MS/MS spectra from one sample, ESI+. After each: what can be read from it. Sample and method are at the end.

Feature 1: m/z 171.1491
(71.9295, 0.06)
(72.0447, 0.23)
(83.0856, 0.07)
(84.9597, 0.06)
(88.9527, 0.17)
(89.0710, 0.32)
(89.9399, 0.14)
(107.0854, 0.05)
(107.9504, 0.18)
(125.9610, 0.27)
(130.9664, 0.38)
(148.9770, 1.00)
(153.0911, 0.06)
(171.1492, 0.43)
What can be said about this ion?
Fragments: 107.0854 C8H11+, 89.0710 C3H9N2O+, 83.0856 C6H11+, 72.0447 C3H6NO+. Ion formula probably C9H19N2O+. Much of the strong signal is not assigned to this ion. tR 126 s.

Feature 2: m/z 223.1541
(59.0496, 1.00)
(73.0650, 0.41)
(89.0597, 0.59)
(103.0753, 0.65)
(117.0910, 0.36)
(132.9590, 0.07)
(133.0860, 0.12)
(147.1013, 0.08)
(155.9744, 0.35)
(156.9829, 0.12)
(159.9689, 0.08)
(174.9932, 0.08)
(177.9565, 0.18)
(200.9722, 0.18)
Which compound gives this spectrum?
Main product ions: 103.0753 C5H11O2+, 59.0496 C3H7O+. Likely formula C10H22O5 ([M+H]+, ion C10H23O5+). Likely class: Organooxygen compounds. tR 126 s.
Possible structures for C10H22O5 [M+H]+ (probability): Tetraglyme, COCCOCCOCCOCCOC (0.30) | 3,6,9,12-Tetraoxatetradecan-1-ol, CCOCCOCCOCCOCCO (0.03) | not listed (0.67)

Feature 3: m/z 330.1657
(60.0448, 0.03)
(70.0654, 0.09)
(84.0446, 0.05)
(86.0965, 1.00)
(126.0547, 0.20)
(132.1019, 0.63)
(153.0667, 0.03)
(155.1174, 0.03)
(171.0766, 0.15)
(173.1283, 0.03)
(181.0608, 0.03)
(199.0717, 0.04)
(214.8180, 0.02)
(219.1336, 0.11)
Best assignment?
Peaks explained: 132.1019 C6H14NO2+, 126.0547 C6H8NO2+, 86.0965 C5H12N+. Likely formula C14H23N3O6 ([M+H]+, ion C14H24N3O6+). Likely class: Carboxylic acids and derivatives. tR 127 s.
Possible structures for C14H23N3O6 [M+H]+ (probability): CC(C)CC(NC(=O)C(CO)NC(=O)C1CCC(=O)N1)C(=O)O (in silico) (0.07) | CCC(C)C(NC(=O)C(CO)NC(=O)C1CCC(=O)N1)C(=O)O (in silico) (0.07) | not listed (0.86)

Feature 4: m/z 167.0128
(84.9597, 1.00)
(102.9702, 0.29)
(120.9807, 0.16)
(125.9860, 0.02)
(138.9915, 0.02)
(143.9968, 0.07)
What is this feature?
Reads as inorganic or metal-containing ion. tR 127 s.

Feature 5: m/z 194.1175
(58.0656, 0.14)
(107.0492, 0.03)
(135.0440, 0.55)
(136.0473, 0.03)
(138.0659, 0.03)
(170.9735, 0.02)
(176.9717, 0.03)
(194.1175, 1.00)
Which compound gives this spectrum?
Precursor loses C3H9N to 135.0440. Fragment formulas: 135.0440 C8H7O2+, 107.0492 C7H7O+, 58.0656 C3H8N+. Tentatively (4-carboxyphenyl)methyl-trimethylazanium, C[N+](C)(C)Cc1ccc(C(=O)O)cc1 (C11H16NO2, [M]+). tR 127 s.
Possible structures for C11H16NO2 [M]+ (probability): (4-carboxyphenyl)methyl-trimethylazanium, C[N+](C)(C)Cc1ccc(C(=O)O)cc1 (0.57) | (3-carboxyphenyl)methyl-trimethylazanium, C[N+](C)(C)Cc1cccc(C(=O)O)c1 (0.06) | not listed (0.37)

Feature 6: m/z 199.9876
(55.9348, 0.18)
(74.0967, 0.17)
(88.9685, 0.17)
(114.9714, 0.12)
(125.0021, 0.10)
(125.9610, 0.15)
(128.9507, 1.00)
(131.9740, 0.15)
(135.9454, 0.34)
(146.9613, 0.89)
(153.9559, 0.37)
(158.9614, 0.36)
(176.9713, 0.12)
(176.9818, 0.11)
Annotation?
Reads as inorganic or metal-containing ion. tR 128 s.

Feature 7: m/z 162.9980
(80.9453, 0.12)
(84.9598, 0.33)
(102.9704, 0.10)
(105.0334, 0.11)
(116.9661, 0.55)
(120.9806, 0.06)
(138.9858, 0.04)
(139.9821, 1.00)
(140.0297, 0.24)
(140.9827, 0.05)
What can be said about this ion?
Reads as inorganic or metal-containing ion. This scan alone may not settle the call. tR 130 s.

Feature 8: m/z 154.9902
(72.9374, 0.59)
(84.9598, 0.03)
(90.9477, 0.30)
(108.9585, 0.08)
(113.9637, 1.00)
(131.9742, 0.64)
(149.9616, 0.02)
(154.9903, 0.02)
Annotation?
Reads as inorganic or metal-containing ion. tR 132 s.

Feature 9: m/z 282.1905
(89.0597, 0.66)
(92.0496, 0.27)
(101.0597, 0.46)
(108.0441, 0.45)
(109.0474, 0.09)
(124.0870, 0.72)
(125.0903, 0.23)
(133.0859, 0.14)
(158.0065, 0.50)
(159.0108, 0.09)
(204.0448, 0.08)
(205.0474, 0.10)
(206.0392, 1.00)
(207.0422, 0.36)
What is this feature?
Assigned ions: 133.0859 C6H13O3+, 101.0597 C5H9O2+, 89.0597 C4H9O2+. Ion formula probably C12H28NO6+. tR 133 s.

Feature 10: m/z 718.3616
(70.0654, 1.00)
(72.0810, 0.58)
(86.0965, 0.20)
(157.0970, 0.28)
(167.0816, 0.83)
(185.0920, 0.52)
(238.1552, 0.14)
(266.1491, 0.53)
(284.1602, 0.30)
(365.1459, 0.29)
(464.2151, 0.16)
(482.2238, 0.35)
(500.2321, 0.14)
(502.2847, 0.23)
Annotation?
Peaks explained: 266.1491 C13H20N3O3+, 167.0816 C8H11N2O2+, 72.0810 C4H10N+, 70.0654 C4H8N+. Likely formula C30H51N7O13 ([M+H]+, ion C30H52N7O13+). tR 134 s.

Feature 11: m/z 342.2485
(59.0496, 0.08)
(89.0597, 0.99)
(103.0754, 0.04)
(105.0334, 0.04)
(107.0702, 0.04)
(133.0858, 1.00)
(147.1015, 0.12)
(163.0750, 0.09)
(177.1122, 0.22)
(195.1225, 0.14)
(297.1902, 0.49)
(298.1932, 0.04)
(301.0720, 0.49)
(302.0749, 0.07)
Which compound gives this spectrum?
Precursor loses C2H7N to 297.1902. Likely formula C15H32O7 ([M+NH4]+, ion C15H36NO7+). This scan alone may not settle the call. tR 135 s.

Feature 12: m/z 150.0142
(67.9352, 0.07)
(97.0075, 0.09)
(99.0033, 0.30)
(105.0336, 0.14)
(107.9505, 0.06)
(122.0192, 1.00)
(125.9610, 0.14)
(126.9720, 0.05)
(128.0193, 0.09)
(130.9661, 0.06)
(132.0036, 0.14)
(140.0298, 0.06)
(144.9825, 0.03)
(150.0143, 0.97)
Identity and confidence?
Precursor loses H2O to 132.0036, CO to 122.0192. No formula scored well. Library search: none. tR 138 s.

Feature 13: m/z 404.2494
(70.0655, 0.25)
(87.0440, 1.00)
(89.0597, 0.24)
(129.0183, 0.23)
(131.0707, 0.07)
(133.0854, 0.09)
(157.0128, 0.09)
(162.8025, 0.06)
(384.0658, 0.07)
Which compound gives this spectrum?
Ion formula probably C16H38NO10+. Another ion of the same compound would help confirm this. tR 138 s.

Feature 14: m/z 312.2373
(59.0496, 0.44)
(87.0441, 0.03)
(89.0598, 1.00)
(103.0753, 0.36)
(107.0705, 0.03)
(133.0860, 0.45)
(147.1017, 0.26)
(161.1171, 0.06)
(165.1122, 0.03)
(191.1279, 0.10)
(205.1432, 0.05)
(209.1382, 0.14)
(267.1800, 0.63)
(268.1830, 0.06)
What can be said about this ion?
Precursor loses C2H7N to 267.1800. Ion formula probably C14H34NO6+. The call may need more than this one scan. tR 139 s.

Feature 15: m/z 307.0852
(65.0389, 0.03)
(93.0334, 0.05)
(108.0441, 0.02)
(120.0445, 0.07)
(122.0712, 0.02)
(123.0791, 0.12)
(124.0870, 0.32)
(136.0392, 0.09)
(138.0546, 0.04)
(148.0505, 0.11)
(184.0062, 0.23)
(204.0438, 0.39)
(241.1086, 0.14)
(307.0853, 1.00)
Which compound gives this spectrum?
Fragment formulas: 204.0438 C6H10N3O3S+, 124.0870 C6H10N3+. [M+H]+ of C13H14N4O3S, probably Cc1cc(C)nc(NS(=O)(=O)c2ccc(NC=O)cc2)n1. Likely class: Benzene and substituted derivatives. tR 140 s.
Possible structures for C13H14N4O3S [M+H]+ (probability): Cc1cc(C)nc(NS(=O)(=O)c2ccc(NC=O)cc2)n1 (0.73) | not listed (0.27)

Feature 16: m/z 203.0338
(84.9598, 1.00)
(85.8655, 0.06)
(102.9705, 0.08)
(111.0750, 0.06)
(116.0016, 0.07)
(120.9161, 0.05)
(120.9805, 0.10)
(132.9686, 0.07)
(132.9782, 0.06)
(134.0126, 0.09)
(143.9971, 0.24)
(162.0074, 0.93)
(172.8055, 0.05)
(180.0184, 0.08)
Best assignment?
Likely calcium adduct ion: CaC5H11N2O4+. tR 142 s.

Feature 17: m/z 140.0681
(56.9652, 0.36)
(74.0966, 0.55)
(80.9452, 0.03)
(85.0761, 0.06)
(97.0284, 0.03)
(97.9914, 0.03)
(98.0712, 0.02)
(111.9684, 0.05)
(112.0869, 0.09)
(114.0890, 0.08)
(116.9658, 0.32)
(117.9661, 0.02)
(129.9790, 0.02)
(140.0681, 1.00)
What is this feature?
The ion is C5H11NNaO2+. Another ion of the same compound would help confirm this. Much of the strong signal is not assigned to this ion. tR 143 s.

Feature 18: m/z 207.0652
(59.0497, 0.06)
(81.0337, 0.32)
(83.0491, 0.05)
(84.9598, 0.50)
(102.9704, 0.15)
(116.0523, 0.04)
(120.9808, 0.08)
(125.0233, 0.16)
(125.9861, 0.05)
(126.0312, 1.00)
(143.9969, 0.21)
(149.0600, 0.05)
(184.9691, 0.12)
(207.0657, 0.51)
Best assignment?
Peaks explained: 125.0233 C6H5O3+, 81.0337 C5H5O+, 59.0497 C3H7O+. Likely formula C11H10O4 ([M+H]+, ion C11H11O4+). tR 144 s.
Possible structures for C11H10O4 [M+H]+ (probability): O=c1cc(CCc2ccco2)occ1O (in silico) (0.15) | not listed (0.85)

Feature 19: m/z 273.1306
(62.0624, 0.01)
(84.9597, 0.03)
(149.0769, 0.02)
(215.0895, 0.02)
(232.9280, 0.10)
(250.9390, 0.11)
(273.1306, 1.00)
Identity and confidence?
Reads as inorganic or metal-containing ion. tR 145 s.

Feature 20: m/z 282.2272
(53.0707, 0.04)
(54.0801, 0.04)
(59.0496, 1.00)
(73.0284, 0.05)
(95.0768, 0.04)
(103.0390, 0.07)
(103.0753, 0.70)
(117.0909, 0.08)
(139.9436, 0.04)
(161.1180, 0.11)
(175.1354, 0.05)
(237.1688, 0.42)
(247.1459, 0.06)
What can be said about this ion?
Precursor loses C2H7N to 237.1688. Fragment formulas: 237.1688 C11H25O5+, 117.0909 C6H13O2+, 103.0753 C5H11O2+, 103.0390 C4H7O3+, 73.0284 C3H5O2+, 59.0496 C3H7O+. Ion formula probably C13H32NO5+. Likely class: Organooxygen compounds. tR 145 s.

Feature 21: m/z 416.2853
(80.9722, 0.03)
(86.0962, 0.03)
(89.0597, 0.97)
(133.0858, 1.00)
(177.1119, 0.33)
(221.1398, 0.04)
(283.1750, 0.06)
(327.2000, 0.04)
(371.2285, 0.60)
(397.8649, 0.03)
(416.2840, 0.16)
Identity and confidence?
Precursor loses C2H7N to 371.2285. Fragment formulas: 371.2285 C16H35O9+, 177.1119 C8H17O4+, 133.0858 C6H13O3+, 89.0597 C4H9O2+. Likely formula C18H38O9 ([M+NH4]+, ion C18H42NO9+). tR 146 s.
Possible structures for C18H38O9 [M+NH4]+ (probability): 3,6,9,12,15,18,21,24-octaoxahexacosan-1-ol, CCOCCOCCOCCOCCOCCOCCOCCOCCO (0.41) | not listed (0.59)

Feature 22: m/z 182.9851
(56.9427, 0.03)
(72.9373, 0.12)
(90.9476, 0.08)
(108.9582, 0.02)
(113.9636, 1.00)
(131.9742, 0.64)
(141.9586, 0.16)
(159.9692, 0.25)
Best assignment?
Reads as inorganic or metal-containing ion. tR 147 s.

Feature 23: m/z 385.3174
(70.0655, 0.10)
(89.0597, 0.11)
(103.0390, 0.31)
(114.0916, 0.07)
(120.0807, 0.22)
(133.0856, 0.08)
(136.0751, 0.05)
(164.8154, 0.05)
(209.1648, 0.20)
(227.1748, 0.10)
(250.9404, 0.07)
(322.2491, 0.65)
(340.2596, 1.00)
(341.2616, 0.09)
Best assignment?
Precursor loses C2H7N to 340.2596. Ranked ion formulas (unconfirmed): C20H41N4O3+, score 0.71. The first would be C20H40N4O3 as [M+H]+. If C20H41N4O3+: peaks explained: 340.2596 C18H34N3O3+, 322.2491 C18H32N3O2+. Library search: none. tR 147 s.

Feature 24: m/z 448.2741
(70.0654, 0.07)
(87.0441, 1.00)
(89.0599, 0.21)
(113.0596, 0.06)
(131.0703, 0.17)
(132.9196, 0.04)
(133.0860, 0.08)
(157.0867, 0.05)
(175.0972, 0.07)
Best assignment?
Fragments: 175.0972 C8H15O4+, 133.0860 C6H13O3+, 131.0703 C6H11O3+, 113.0596 C6H9O2+, 89.0599 C4H9O2+, 87.0441 C4H7O2+. Ion formula probably C18H42NO11+. tR 148 s.

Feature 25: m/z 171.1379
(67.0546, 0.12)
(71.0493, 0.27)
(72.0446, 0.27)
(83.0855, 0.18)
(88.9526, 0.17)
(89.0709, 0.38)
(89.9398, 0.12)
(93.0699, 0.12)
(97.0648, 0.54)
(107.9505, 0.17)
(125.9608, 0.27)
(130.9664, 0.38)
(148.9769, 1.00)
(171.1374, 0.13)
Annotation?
Fragments: 97.0648 C6H9O+, 93.0699 C7H9+, 83.0855 C6H11+, 71.0493 C4H7O+. The ion is C10H19O2+. Much of the strong signal is not assigned to this ion. tR 148 s.

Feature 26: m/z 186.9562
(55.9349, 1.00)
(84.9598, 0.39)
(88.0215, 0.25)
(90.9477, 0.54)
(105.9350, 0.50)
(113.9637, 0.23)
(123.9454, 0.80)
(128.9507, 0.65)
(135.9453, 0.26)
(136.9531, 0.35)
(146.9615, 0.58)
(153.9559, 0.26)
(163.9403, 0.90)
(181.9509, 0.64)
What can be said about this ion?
Reads as inorganic or metal-containing ion. tR 150 s.

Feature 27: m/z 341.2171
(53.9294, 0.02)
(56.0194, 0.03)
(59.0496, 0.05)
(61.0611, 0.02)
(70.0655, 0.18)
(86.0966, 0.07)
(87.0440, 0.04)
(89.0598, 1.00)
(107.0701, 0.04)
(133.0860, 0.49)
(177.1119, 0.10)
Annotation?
Small ions: 133.0860 C6H13O3+, 89.0598 C4H9O2+, 70.0655 C4H8N+. Ranked ion formulas (unconfirmed): C16H29N4O4+, score 0.09. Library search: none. tR 150 s.

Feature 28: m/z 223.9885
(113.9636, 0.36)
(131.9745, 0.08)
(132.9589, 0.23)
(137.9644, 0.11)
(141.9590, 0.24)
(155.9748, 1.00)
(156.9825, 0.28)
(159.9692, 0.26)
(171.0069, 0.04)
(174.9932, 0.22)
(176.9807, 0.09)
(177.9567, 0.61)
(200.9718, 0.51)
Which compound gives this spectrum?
Reads as inorganic or metal-containing ion. tR 151 s.

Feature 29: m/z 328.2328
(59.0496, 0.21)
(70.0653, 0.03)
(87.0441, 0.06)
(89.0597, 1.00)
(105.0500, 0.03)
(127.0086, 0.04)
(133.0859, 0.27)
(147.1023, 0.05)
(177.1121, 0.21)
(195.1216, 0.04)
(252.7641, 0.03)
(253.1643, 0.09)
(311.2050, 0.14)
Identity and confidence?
Assigned ions: 133.0859 C6H13O3+, 89.0597 C4H9O2+. Tentatively COCCOCCOCCOCCOCCOCCOC (C14H30O7, [M+NH4]+). Likely class: Organooxygen compounds. tR 152 s.
Possible structures for C14H30O7 [M+NH4]+ (probability): COCCOCCOCCOCCOCCOCCOC (0.58) | not listed (0.42)

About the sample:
Sample origin: Homo sapiens
Mass spectrometer: Q Exactive
Preparation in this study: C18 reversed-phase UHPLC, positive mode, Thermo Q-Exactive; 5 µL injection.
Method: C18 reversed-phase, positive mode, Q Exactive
Time: 10:00
Study: SEED - - part 1 Jan 2018
